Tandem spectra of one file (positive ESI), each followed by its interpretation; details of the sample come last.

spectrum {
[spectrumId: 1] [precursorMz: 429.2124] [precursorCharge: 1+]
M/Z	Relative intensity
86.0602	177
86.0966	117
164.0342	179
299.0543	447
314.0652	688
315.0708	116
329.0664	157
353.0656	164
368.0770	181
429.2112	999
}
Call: Fragments with one fitting formula: 86.0966 C5H12N+, 86.0602 C4H8NO+. Formula: undetermined. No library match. Eluted at 134 s.

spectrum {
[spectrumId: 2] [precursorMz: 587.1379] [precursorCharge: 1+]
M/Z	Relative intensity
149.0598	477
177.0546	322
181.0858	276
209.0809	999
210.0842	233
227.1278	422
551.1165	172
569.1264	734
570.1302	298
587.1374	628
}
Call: Likely formula C26H28O14 ([M+Na]+, ion C26H28NaO14+). Confidence 0.75. Eluted at 135 s.
Annotated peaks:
  587.1374 C26H28NaO14+ (precursor)
  569.1264 C26H26NaO13+
  227.1278 C12H19O4+
  209.0809 C11H13O4+
  181.0858 C10H13O3+
  177.0546 C10H9O3+
  149.0598 C9H9O2+

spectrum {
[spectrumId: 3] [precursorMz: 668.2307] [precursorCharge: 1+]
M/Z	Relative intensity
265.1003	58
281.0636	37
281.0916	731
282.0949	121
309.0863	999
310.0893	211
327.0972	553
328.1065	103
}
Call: Ranked ion formulas (unconfirmed): C29H38N3O15+ 0.24. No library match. Eluted at 136 s.

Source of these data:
Organism: Zea mays with Bacillus subtilis
MS platform: Q-Exactive
Preparation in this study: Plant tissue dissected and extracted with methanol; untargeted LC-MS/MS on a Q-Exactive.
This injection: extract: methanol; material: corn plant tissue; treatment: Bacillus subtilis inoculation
Project: Corn-Bacillus Interaction V
